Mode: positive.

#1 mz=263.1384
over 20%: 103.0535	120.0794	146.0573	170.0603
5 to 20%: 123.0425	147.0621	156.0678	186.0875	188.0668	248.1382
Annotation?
Likely formula C14H18N2O3 ([M+H]+, ion C14H19N2O3+). tR 127 s.

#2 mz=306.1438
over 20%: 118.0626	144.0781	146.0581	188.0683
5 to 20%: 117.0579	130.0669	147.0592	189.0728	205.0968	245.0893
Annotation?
Tentative composition C15H20N3O4+. tR 127 s.

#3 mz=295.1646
over 20%: 136.0749 [C8H10NO+ loss of C7H13NO3]
5 to 20%: 91.0543 [C7H7+]	119.0485 [C8H7O+ loss of C7H16N2O3]	120.0795 [C8H10N+ loss of C7H13NO4]	137.0779	142.0982	148.1103	160.0753 [C10H10NO+ loss of C5H13NO3]	162.0582
up to 5%: 132.0829
What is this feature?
[M+H]+ of C15H22N2O4; a weak lead is H-Tyr-Leu-OH, CC(C)CC(NC(=O)C(N)Cc1ccc(O)cc1)C(=O)O or something close to it. Likely class: Carboxylic acids and derivatives. Estimated probability 0.58. tR 131 s.
Structure candidates for C15H22N2O4 [M+H]+, most likely first: H-Tyr-Leu-OH, CC(C)CC(NC(=O)C(N)Cc1ccc(O)cc1)C(=O)O, p=0.15; not listed, p=0.85

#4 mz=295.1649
over 20%: 119.0476 [C8H7O+ loss of C7H16N2O3]	136.0748 [C8H10NO+ loss of C7H13NO3]
5 to 20%: 91.0542 [C7H7+]	92.0577	103.0568	120.0795 [C8H10N+ loss of C7H13NO4]	130.0613	137.0768	166.1208 [C10H16NO+ loss of C5H7NO3]	288.1301
What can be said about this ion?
[M+H]+ of C15H22N2O4; a weak lead is H-Tyr-Leu-OH, CC(C)CC(NC(=O)C(N)Cc1ccc(O)cc1)C(=O)O or something close to it. Estimated probability 0.56. tR 133 s.

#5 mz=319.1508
over 20%: 110.0694	136.0751 [C8H10NO+ loss of C6H9N5O2]	159.1124 [C7H15N2O2+ loss of C7H4N4O]	160.1110 [C11H14N+ loss of C3H5N5O3]	188.0690 [C11H10NO2+ loss of C3H9N5O]	233.1436	259.1177 [C13H15N4O2+ loss of CH4N2O]	277.1278 [C13H17N4O3+ loss of CH2N2]	284.1143 [C14H14N5O2+ loss of H2O + NH3]	302.1215 [C14H16N5O3+ loss of NH3]
What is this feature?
Tentative composition C14H19N6O3+. This scan alone may not settle the call. Estimated probability 0.64. tR 137 s.

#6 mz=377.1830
over 20%: 120.0809 [C8H10N+]	129.0656 [C5H9N2O2+]	129.1014 [C6H13N2O+]	130.0653 [C9H8N+]	132.0785	155.1154	159.0906 [C10H11N2+]	187.0862 [C11H11N2O+ loss of C7H14N2O4]	259.1031 [C9H15N4O5+ loss of C9H10]	260.1369 [C14H18N3O2+ loss of C4H7NO3]
Which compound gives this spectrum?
[M+H]+ of C18H24N4O5; a weak lead is CC(NC(=O)C(Cc1c[nH]c2ccccc12)NC(=O)C(N)C(C)O)C(=O)O or something close to it. This scan alone may not settle the call. Estimated probability 0.51. tR 138 s.
Structure candidates for C18H24N4O5 [M+H]+, most likely first: CC(NC(=O)C(Cc1c[nH]c2ccccc12)NC(=O)C(N)C(C)O)C(=O)O, p=0.33; not listed, p=0.67

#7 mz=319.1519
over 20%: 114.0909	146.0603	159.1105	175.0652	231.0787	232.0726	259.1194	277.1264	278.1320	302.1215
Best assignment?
Tentative composition C14H19N6O3+. This scan alone may not settle the call. tR 138 s.

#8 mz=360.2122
over 20%: 183.1112 [C9H15N2O2+ loss of C7H15NO4]	196.1438 [C10H18N3O+ loss of C6H12O5]	197.1257	201.1217 [C9H17N2O3+ loss of C7H13NO3]	215.1374 [C10H19N2O3+ loss of C6H11NO3]
5 to 20%: 116.0692 [C5H10NO2+]	156.1016 [C8H14NO2+]	159.0930	184.1119	214.1559
Best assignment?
Likely formula C16H29N3O6 ([M+H]+, ion C16H30N3O6+). Estimated probability 0.88. tR 143 s.

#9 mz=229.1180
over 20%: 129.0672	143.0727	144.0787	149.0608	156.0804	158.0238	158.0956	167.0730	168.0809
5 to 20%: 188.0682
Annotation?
Formula: undetermined. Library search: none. tR 145 s.

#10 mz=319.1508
over 20%: 159.1117 [C7H15N2O2+ loss of C7H4N4O]	173.1273	231.0742 [C12H11N2O3+ loss of C2H8N4]	259.1175 [C13H15N4O2+ loss of CH4N2O]	277.1283 [C13H17N4O3+ loss of CH2N2]	278.1338	284.1135 [C14H14N5O2+ loss of H2O + NH3]	302.1232 [C14H16N5O3+ loss of NH3]
5 to 20%: 114.0901 [C6H12NO+]	319.1496 [precursor]
Which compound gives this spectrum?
Tentative composition C14H19N6O3+. Estimated probability 0.74. tR 146 s.

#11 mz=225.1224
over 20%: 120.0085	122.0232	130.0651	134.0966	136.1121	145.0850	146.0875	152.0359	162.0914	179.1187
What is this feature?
The ion is C11H17N2O3+. This scan alone may not settle the call. tR 152 s.

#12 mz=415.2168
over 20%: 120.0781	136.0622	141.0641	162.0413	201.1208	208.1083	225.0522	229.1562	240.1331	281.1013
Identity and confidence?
Formula: undetermined. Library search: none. tR 155 s.

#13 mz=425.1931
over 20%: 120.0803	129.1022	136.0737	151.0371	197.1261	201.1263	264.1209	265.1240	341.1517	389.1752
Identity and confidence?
Small ions: 129.1022 C6H13N2O+, 120.0803 C8H10N+. Commonly read as 120.0803 (phenylalanine immonium), though other structures fit. Formula: undetermined. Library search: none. tR 160 s.

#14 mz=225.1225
over 20%: 122.0234 [C6H4NO2+ loss of C5H13NO]	134.0957 [C9H12N+ loss of C2H5NO3]	136.1112 [C9H14N+ loss of C2H3NO3]	152.0337 [C7H6NO3+ loss of C4H11N]	161.1059 [C10H13N2+ loss of CH2O2 + H2O]	162.0898 [C10H12NO+ loss of CH5NO2]	179.1192
5 to 20%: 120.0075	135.0973	153.1011 [C8H13N2O+ loss of C3H4O2]
What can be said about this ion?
Tentative composition C11H17N2O3+. Estimated probability 0.80. tR 160 s.

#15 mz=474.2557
over 20%: 116.0694 [C5H10NO2+]	129.1015 [C6H13N2O+]	156.0990	201.1228 [C9H17N2O3+]	229.1191 [C13H15N3O+•]	286.1407 [C17H20NO3+ loss of C3H16N4O5]
5 to 20%: 157.0963 [C7H13N2O2+]	187.1076 [C8H15N2O3+]	299.0972 [C11H15N4O6+ loss of C9H21NO2]	472.2371
Best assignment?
Likely formula C20H35N5O8 ([M+H]+, ion C20H36N5O8+). This scan alone may not settle the call. Estimated probability 0.89. tR 161 s.

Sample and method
The study covers: Homo sapiens, Rattus norvegicus
Acquired on: maXis
Preparation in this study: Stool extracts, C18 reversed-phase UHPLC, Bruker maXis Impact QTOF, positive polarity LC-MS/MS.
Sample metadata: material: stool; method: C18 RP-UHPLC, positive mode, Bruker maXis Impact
Data set: Global Stool Dataset - C18-LC-MS/MS Positive polarity
